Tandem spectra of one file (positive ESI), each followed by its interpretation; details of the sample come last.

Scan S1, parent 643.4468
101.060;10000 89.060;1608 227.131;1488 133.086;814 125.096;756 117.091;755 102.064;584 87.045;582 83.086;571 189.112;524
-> By mass alone: 125.096 C8H13O+, 117.091 C6H13O2+, 101.060 C5H9O2+, 89.060 C4H9O2+, 87.045 C4H7O2+, 83.086 C6H11+. Often a marker: 89.060 (polyethylene glycol unit); isomers are possible. Ranked ion formulas (unconfirmed): C41H59N2O4+ (88% of fragment height). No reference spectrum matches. tR 5.0 min.

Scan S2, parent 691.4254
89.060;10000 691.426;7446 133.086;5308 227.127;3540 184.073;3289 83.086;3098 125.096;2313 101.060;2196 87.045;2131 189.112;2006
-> By mass alone: 125.096 C8H13O+, 101.060 C5H9O2+, 89.060 C4H9O2+, 87.045 C4H7O2+, 83.086 C6H11+. Often a marker: 89.060 (polyethylene glycol unit); isomers are possible. No confident formula. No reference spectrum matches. tR 5.0 min.

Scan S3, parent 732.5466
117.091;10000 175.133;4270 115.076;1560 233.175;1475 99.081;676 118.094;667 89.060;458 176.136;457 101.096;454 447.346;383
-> [M+NH4]+ of C36H74O13; best candidate, uncertain: PPG (12), CC(O)COC(C)COC(C)COC(C)COC(C)COC(C)COC(C)COC(C)COC(C)COC(C)COC(C)COC(C)CO. Likely class: Organooxygen compounds. Confidence 0.69. tR 5.0 min.
Peak formulas, by exact mass: 233.175: C12H25O4+ | 175.133: C9H19O3+ | 117.091: C6H13O2+ | 115.076: C6H11O2+ | 101.096: C6H13O+ | 99.081: C6H11O+ | 89.060: C4H9O2+
Ranked candidates for C36H74O13 [M+NH4]+: PPG (12), CC(O)COC(C)COC(C)COC(C)COC(C)COC(C)COC(C)COC(C)COC(C)COC(C)COC(C)COC(C)CO (69%) | OCCCOCCCOCCCOCCCOCCCOCCCOCCCOCCCOCCCOCCCOCCCOCCCO (5%) | not listed (26%)

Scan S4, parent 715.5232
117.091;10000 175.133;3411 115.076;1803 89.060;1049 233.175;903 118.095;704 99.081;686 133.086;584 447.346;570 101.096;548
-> [M+H]+ of C36H74O13; a weak lead is PPG (12), CC(O)COC(C)COC(C)COC(C)COC(C)COC(C)COC(C)COC(C)COC(C)COC(C)COC(C)COC(C)CO or something close to it. A better scan would help confirm this. Confidence 0.52. tR 5.0 min.
Peak formulas, by exact mass: 233.175: C12H25O4+ | 175.133: C9H19O3+ | 117.091: C6H13O2+ | 115.076: C6H11O2+ | 101.096: C6H13O+ | 99.081: C6H11O+ | 89.060: C4H9O2+
Ranked candidates for C36H74O13 [M+H]+: PPG (12), CC(O)COC(C)COC(C)COC(C)COC(C)COC(C)COC(C)COC(C)COC(C)COC(C)COC(C)COC(C)CO (43%) | not listed (57%)

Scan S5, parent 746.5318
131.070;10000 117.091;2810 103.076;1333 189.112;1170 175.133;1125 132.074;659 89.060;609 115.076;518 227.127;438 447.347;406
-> Ranked ion formulas (unconfirmed): C40H77NO9P+ (92% of fragment height). If right, neutral C40H76NO9P, [M+H]+. Assuming C40H77NO9P+: fragments: 447.347 C28H47O4+, 227.127 C12H19O4+, 189.112 C9H17O4+, 175.133 C9H19O3+, 131.070 C6H11O3+, 117.091 C6H13O2+, 115.076 C6H11O2+, 103.076 C5H11O2+. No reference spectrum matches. tR 5.0 min.

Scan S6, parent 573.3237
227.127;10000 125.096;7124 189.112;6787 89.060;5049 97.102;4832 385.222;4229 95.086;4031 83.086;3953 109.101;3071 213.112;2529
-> By mass alone: 125.096 C8H13O+, 109.101 C8H13+, 97.102 C7H13+, 95.086 C7H11+, 89.060 C4H9O2+, 83.086 C6H11+. Often a marker: 89.060 (polyethylene glycol unit); isomers are possible. Ranked ion formulas (unconfirmed): C27H50NaO11+ (93% of fragment height). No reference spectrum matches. tR 5.0 min.

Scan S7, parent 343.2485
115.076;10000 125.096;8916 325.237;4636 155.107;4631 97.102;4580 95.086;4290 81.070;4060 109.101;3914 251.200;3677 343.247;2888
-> Ion C19H35O5+, likely [M+H]+ of C19H34O5; structure open. Confidence 0.78. tR 5.0 min.
Peak formulas, by exact mass: 343.247: C19H35O5+ precursor | 325.237: C19H33O4+ loss of H2O | 251.200: C16H27O2+ loss of C3H8O3 | 155.107: C9H15O2+ loss of C10H20O3 | 125.096: C8H13O+ | 115.076: C6H11O2+ | 109.101: C8H13+ | 97.102: C7H13+ | 95.086: C7H11+ | 81.070: C6H9+

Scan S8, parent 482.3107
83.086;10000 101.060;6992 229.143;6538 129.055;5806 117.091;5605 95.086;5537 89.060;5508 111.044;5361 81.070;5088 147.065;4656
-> Ion formula probably C26H44NO7+. Confidence 0.79. tR 5.0 min.
Peak formulas, by exact mass: 229.143: C12H21O4+ | 147.065: C6H11O4+ | 129.055: C6H9O3+ | 117.091: C6H13O2+ | 111.044: C6H7O2+ | 101.060: C5H9O2+ | 95.086: C7H11+ | 83.086: C6H11+ | 81.070: C6H9+

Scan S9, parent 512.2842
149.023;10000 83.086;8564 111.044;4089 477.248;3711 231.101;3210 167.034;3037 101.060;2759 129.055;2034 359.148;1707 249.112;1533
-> Ion formula probably C26H42NO9+. Confidence 0.55. tR 5.0 min.
Peak formulas, by exact mass: 477.248: C26H37O8+ loss of H2O + NH3 | 249.112: C14H17O4+ | 231.101: C14H15O3+ | 167.034: C8H7O4+ | 149.023: C8H5O3+ | 129.055: C6H9O3+ | 111.044: C6H7O2+ | 101.060: C5H9O2+ | 83.086: C6H11+
Ranked candidates for C26H38O9 [M+NH4]+: O=C(O)CCCCC(=O)OCCCCCCOC(=O)c1ccc(C(=O)OCCCCCCO)cc1 (24%) | not listed (76%)

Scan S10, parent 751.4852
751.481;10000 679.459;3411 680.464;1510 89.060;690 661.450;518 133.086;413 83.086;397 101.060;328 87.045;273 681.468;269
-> By mass alone: 101.060 C5H9O2+, 89.060 C4H9O2+, 87.045 C4H7O2+, 83.086 C6H11+. Often a marker: 89.060 (polyethylene glycol unit); isomers are possible. No confident formula. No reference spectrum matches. tR 5.0 min.

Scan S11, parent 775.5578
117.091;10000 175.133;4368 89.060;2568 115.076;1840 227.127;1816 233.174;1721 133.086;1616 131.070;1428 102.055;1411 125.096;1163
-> By mass alone: 131.070 C6H11O3+, 125.096 C8H13O+, 117.091 C6H13O2+, 115.076 C6H11O2+, 102.055 C4H8NO2+, 89.060 C4H9O2+. Often a marker: 89.060 (polyethylene glycol unit); isomers are possible. No confident formula. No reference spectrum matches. tR 5.0 min.

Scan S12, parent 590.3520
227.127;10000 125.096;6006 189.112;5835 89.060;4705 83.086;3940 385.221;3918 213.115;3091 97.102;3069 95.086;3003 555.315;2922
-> Ion formula probably C29H52NO11+. A better scan would help confirm this. Confidence 0.72. tR 5.0 min.
Peak formulas, by exact mass: 555.315: C29H47O10+ loss of H2O + NH3 | 385.221: C20H33O7+ | 227.127: C12H19O4+ | 213.115: C14H15NO+• | 189.112: C9H17O4+ | 125.096: C8H13O+ | 97.102: C7H13+ | 95.086: C7H11+ | 89.060: C4H9O2+ | 83.086: C6H11+

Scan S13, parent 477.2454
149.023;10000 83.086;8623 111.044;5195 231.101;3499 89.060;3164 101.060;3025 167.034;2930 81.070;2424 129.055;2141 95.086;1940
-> By mass alone: 129.055 C6H9O3+, 111.044 C6H7O2+, 101.060 C5H9O2+, 95.086 C7H11+, 89.060 C4H9O2+, 83.086 C6H11+, 81.070 C6H9+. Often a marker: 89.060 (polyethylene glycol unit); isomers are possible. Ranked ion formulas (unconfirmed): C24H38NaO8+ (93% of fragment height). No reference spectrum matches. tR 5.0 min.

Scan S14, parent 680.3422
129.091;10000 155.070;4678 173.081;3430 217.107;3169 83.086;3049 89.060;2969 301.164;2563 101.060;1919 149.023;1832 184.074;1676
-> By mass alone: 129.091 C7H13O2+, 101.060 C5H9O2+, 89.060 C4H9O2+, 83.086 C6H11+. Often a marker: 89.060 (polyethylene glycol unit); isomers are possible. Ranked ion formulas (unconfirmed): C38H50NO10+ (96% of fragment height). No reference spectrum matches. tR 5.0 min.

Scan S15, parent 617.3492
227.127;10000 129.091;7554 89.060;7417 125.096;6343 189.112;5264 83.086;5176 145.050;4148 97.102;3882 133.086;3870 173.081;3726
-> Ion formula probably C31H53O12+. tR 5.0 min.
Peak formulas, by exact mass: 227.127: C12H19O4+ | 189.112: C9H17O4+ | 173.081: C8H13O4+ | 145.050: C6H9O4+ | 129.091: C7H13O2+ | 125.096: C8H13O+ | 97.102: C7H13+ | 89.060: C4H9O2+ | 83.086: C6H11+

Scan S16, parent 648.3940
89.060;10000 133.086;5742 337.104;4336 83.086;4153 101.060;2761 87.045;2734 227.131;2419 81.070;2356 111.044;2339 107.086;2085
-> Ion formula probably C32H58NO12+. A better scan would help confirm this. Confidence 0.85. tR 5.0 min.
Peak formulas, by exact mass: 227.131: C15H17NO+• | 111.044: C6H7O2+ | 107.086: C8H11+ | 101.060: C5H9O2+ | 89.060: C4H9O2+ | 87.045: C4H7O2+ | 83.086: C6H11+ | 81.070: C6H9+

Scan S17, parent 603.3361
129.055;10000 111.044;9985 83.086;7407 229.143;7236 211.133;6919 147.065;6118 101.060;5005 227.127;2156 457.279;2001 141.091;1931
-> Ion formula probably C30H51O12+. tR 5.0 min.
Peak formulas, by exact mass: 457.279: C24H41O8+ loss of C6H10O4 | 229.143: C12H21O4+ | 227.127: C12H19O4+ | 211.133: C12H19O3+ | 147.065: C6H11O4+ | 141.091: C8H13O2+ | 129.055: C6H9O3+ | 111.044: C6H7O2+ | 101.060: C5H9O2+ | 83.086: C6H11+

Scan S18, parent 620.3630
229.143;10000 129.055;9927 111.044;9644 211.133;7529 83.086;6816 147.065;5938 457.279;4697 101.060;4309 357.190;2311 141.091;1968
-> Ion C30H54NO12+, likely [M+NH4]+ of C30H50O12; structure open. Confidence 0.83. tR 5.0 min.
Peak formulas, by exact mass: 457.279: C24H41O8+ loss of C6H13NO4 | 357.190: C18H29O7+ | 229.143: C12H21O4+ | 211.133: C12H19O3+ | 147.065: C6H11O4+ | 141.091: C8H13O2+ | 129.055: C6H9O3+ | 111.044: C6H7O2+ | 101.060: C5H9O2+ | 83.086: C6H11+
Ranked candidates for C30H50O12 [M+NH4]+: O=C(O)CCCCC(=O)OCCCCCCOC(=O)CCCCC(=O)OCCCCCCOC(=O)CCCCC(=O)O (in silico) (21%) | not listed (79%)

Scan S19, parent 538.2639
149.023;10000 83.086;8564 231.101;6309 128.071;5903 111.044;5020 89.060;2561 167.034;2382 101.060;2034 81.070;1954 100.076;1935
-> Ranked ion formulas (unconfirmed): C27H40NO10+ (100% of fragment height). Assuming C27H40NO10+: main product ions: 231.101 C14H15O3+, 167.034 C8H7O4+, 149.023 C8H5O3+, 128.071 C6H10NO2+, 111.044 C6H7O2+, 101.060 C5H9O2+, 100.076 C5H10NO+, 89.060 C4H9O2+, 83.086 C6H11+, 81.070 C6H9+. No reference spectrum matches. tR 5.0 min.

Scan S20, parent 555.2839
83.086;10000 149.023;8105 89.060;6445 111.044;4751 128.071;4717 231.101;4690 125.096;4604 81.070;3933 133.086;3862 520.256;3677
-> By mass alone: 128.071 C6H10NO2+, 125.096 C8H13O+, 111.044 C6H7O2+, 89.060 C4H9O2+, 83.086 C6H11+, 81.070 C6H9+. Often a marker: 89.060 (polyethylene glycol unit); isomers are possible. No confident formula. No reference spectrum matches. tR 5.0 min.

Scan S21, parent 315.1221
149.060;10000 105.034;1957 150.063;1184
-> [M+H]+ of C18H18O5; best candidate, uncertain: Diethylene glycol dibenzoate, O=C(OCCOCCOC(=O)c1ccccc1)c1ccccc1. Confidence 0.54. tR 5.0 min.
Peak formulas, by exact mass: 149.060: C9H9O2+ loss of C9H10O3 | 105.034: C7H5O+
Ranked candidates for C18H18O5 [M+H]+: Diethylene glycol dibenzoate, O=C(OCCOCCOC(=O)c1ccccc1)c1ccccc1 (54%) | not listed (46%)

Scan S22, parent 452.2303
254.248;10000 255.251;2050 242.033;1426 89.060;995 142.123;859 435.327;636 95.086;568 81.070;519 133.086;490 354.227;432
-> Ion formula probably C20H38NO8S+. Confidence 0.57. tR 5.1 min.
Peak formulas, by exact mass: 354.227: C19H32NO5+ loss of CH6O3S | 254.248: C16H32NO+ loss of C4H6O7S | 242.033: C6H12NO7S+ | 142.123: C8H16NO+ | 95.086: C7H11+ | 89.060: C4H9O2+ | 81.070: C6H9+
Ranked candidates for C20H37NO8S [M+H]+: 4-oxo-2-sulfo-4-[2-(tetradecanoylamino)ethoxy]butanoic acid, CCCCCCCCCCCCCC(O)=NCCOC(=O)CC(C(=O)O)S(=O)(=O)O (19%) | not listed (81%)

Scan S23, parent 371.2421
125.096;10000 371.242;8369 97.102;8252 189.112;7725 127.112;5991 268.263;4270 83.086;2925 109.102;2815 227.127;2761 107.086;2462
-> Ion C20H35O6+, likely [M+H]+ of C20H34O6; structure open. Confidence 0.82. tR 5.1 min.
Peak formulas, by exact mass: 371.242: C20H35O6+ precursor | 227.127: C12H19O4+ loss of C8H16O2 | 189.112: C9H17O4+ loss of C11H18O2 | 127.112: C8H15O+ | 125.096: C8H13O+ | 109.102: C8H13+ | 107.086: C8H11+ | 97.102: C7H13+ | 83.086: C6H11+

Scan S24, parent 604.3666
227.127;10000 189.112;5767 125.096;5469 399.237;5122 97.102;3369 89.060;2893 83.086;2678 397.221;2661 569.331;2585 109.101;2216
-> Ion formula probably C30H54NO11+. tR 5.1 min.
Peak formulas, by exact mass: 569.331: C30H49O10+ loss of H2O + NH3 | 399.237: C21H35O7+ | 397.221: C21H33O7+ | 227.127: C12H19O4+ | 189.112: C9H17O4+ | 125.096: C8H13O+ | 109.101: C8H13+ | 97.102: C7H13+ | 89.060: C4H9O2+ | 83.086: C6H11+

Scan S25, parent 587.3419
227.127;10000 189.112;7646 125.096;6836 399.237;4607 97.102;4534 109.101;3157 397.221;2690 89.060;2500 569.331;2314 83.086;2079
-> Ion formula probably C30H51O11+. Confidence 0.62. tR 5.1 min.
Peak formulas, by exact mass: 569.331: C30H49O10+ loss of H2O | 399.237: C21H35O7+ loss of C9H16O4 | 397.221: C21H33O7+ loss of C9H18O4 | 227.127: C12H19O4+ | 189.112: C9H17O4+ | 125.096: C8H13O+ | 109.101: C8H13+ | 97.102: C7H13+ | 89.060: C4H9O2+ | 83.086: C6H11+

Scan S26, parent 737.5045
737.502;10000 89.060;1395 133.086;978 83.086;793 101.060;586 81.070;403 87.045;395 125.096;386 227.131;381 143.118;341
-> [M+Na]+ of C36H74O13; a weak lead is PPG (12), CC(O)COC(C)COC(C)COC(C)COC(C)COC(C)COC(C)COC(C)COC(C)COC(C)COC(C)COC(C)CO or something close to it. This ion alone may not settle the call. Confidence 0.50. tR 5.1 min.
Peak formulas, by exact mass: 737.502: C36H74NaO13+ precursor | 125.096: C8H13O+ | 101.060: C5H9O2+ | 89.060: C4H9O2+ | 87.045: C4H7O2+ | 83.086: C6H11+ | 81.070: C6H9+

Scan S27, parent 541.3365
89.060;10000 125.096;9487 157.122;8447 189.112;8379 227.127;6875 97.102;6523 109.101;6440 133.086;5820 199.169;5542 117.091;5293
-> By mass alone: 157.122 C9H17O2+, 125.096 C8H13O+, 117.091 C6H13O2+, 109.101 C8H13+, 97.102 C7H13+, 89.060 C4H9O2+. Often a marker: 89.060 (polyethylene glycol unit); isomers are possible. No confident formula. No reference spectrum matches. tR 5.1 min.

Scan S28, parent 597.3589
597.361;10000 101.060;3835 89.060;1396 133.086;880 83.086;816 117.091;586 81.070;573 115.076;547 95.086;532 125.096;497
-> By mass alone: 125.096 C8H13O+, 117.091 C6H13O2+, 115.076 C6H11O2+, 101.060 C5H9O2+, 95.086 C7H11+, 89.060 C4H9O2+, 83.086 C6H11+, 81.070 C6H9+. Often a marker: 89.060 (polyethylene glycol unit); isomers are possible. Ranked ion formulas (unconfirmed): C27H53N2O12+ (96% of fragment height). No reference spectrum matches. tR 5.1 min.

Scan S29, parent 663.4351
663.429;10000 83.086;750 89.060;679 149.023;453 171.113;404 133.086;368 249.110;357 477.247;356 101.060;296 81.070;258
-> By mass alone: 171.113 C8H15N2O2+, 101.060 C5H9O2+, 89.060 C4H9O2+, 83.086 C6H11+, 81.070 C6H9+. Often a marker: 89.060 (polyethylene glycol unit); isomers are possible. No confident formula. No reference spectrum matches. tR 5.1 min.

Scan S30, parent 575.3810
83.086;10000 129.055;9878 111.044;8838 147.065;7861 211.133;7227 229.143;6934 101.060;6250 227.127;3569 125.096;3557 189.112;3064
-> By mass alone: 129.055 C6H9O3+, 125.096 C8H13O+, 111.044 C6H7O2+, 101.060 C5H9O2+, 83.086 C6H11+. Ranked ion formulas (unconfirmed): C30H55O10+ (100% of fragment height). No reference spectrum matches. tR 5.1 min.

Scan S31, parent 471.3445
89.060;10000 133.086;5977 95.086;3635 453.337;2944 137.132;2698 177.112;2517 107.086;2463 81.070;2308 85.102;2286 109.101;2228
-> Ion C30H47O4+, likely [M+H]+ of C30H46O4; structure open. Confidence 0.86. tR 5.1 min.
Peak formulas, by exact mass: 453.337: C30H45O3+ loss of H2O | 137.132: C10H17+ | 109.101: C8H13+ | 107.086: C8H11+ | 95.086: C7H11+ | 85.102: C6H13+ | 81.070: C6H9+

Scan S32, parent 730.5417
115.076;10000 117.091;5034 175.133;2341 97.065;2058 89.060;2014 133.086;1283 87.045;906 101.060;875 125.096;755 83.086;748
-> By mass alone: 125.096 C8H13O+, 117.091 C6H13O2+, 115.076 C6H11O2+, 101.060 C5H9O2+, 97.065 C6H9O+, 89.060 C4H9O2+, 87.045 C4H7O2+, 83.086 C6H11+. Often a marker: 89.060 (polyethylene glycol unit); isomers are possible. No confident formula. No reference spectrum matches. tR 5.1 min.

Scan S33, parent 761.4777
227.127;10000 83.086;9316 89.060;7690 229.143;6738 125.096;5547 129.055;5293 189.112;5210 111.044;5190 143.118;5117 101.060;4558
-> By mass alone: 129.055 C6H9O3+, 125.096 C8H13O+, 111.044 C6H7O2+, 101.060 C5H9O2+, 89.060 C4H9O2+, 83.086 C6H11+. Often a marker: 89.060 (polyethylene glycol unit); isomers are possible. No confident formula. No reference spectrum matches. tR 5.1 min.

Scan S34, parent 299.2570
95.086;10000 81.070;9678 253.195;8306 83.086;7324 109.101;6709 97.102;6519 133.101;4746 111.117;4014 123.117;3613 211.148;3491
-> Ion C18H35O3+, likely [M+H]+ of C18H34O3; structure open. Confidence 0.74. tR 5.1 min.
Peak formulas, by exact mass: 123.117: C9H15+ loss of C9H20O3 | 111.117: C8H15+ loss of C10H20O3 | 109.101: C8H13+ loss of C10H22O3 | 97.102: C7H13+ | 95.086: C7H11+ | 83.086: C6H11+ | 81.070: C6H9+
Ranked candidates for C18H34O3 [M+H]+: FA 18:1+1O, CCCCCCCCC1OC1CCCCCCCC(=O)O (9%) | 9-Oxooctadecanoic acid, CCCCCCCCCC(=O)CCCCCCCC(=O)O (4%) | not listed (87%)

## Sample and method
Source: Homo sapiens
MS platform: Q Exactive
Study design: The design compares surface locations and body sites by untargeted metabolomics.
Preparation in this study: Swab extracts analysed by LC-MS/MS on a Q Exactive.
Area: left
Material: skin swab
Study: MS Human habitat Group 3
